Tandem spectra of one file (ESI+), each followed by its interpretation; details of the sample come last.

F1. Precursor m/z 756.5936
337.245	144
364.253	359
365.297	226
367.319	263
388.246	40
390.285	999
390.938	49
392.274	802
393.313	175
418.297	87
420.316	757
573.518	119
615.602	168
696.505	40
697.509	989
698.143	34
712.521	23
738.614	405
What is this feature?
Ion formula probably C43H83NO7P+. A better scan would help confirm this. Eluted at 3674 s.

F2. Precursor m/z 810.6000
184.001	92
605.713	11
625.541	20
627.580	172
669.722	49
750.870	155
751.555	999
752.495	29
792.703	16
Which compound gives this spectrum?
Probably PC 38:4, C46H84NO8P, as [M+H]+. Estimated probability 0.74. Eluted at 3674 s.
Assigned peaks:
  751.555 = C43H78NO7P+•
  184.001 = C3H7NO6P+

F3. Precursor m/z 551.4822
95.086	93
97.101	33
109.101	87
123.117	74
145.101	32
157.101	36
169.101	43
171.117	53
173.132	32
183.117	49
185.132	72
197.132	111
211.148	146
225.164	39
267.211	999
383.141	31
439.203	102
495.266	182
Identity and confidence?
Ion formula probably C38H63O2+. Estimated probability 0.55. Eluted at 3676 s.
Chance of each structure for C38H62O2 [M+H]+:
  CCCCCCCCCCCCCCCCCC(=O)OCC=C(C)C=CC=C(C)C=CC1=C(C)C=CCC1(C)C (in silico), p=0.18
  something else, p=0.82
Assigned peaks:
  267.211 = C20H27+
  211.148 = C16H19+
  197.132 = C15H17+
  185.132 = C14H17+
  183.117 = C14H15+
  171.117 = C13H15+
  169.101 = C13H13+
  123.117 = C9H15+
  109.101 = C8H13+
  95.086 = C7H11+

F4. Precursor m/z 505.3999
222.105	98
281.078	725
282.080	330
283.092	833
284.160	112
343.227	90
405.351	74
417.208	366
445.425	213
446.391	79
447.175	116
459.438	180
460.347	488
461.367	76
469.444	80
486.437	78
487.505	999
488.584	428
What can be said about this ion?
Reads as siloxane background ion. A better scan would help confirm this. Estimated probability 0.93. Eluted at 3707 s.

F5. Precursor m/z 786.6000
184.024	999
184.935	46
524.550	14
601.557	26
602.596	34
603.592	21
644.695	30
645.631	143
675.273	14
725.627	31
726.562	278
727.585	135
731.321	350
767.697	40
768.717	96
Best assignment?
Ion formula probably C44H85NO8P+. Estimated probability 0.52. Eluted at 3725 s.
Assigned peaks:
  184.024 = C7H6NO5+

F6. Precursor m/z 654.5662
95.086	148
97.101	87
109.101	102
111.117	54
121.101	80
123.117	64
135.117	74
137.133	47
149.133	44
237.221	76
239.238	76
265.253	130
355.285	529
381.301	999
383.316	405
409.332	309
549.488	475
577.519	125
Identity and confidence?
Ion formula probably C39H76NO6+. Eluted at 3728 s.
Assigned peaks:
  577.519 = C37H69O4+
  549.488 = C35H65O4+
  409.332 = C25H45O4+
  383.316 = C23H43O4+
  381.301 = C23H41O4+
  355.285 = C21H39O4+
  265.253 = C18H33O+
  239.238 = C16H31O+
  237.221 = C16H29O+
  149.133 = C11H17+
  137.133 = C10H17+
  135.117 = C10H15+
  123.117 = C9H15+
  121.101 = C9H13+
  111.117 = C8H15+
  109.101 = C8H13+
  97.101 = C7H13+
  95.086 = C7H11+

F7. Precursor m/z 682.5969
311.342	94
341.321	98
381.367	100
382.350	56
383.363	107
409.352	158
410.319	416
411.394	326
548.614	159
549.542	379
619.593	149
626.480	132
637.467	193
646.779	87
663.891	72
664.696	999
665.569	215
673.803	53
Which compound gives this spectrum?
Ion formula probably C41H80NO6+. Eluted at 3731 s.

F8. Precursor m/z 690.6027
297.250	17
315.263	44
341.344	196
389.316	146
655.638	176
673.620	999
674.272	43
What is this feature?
Reads as inorganic or metal-containing ion. Estimated probability 0.80. Eluted at 3740 s.

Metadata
Sample origin: Mus musculus
Acquired on: LTQ Orbitrap Velos
Study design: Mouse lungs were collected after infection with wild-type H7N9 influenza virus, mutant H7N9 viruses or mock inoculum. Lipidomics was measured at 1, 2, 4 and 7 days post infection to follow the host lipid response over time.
Sample: method: lipidomics LC-MS/MS positive mode, LTQ Orbitrap Velos; time: 2 days; material: lung
Study: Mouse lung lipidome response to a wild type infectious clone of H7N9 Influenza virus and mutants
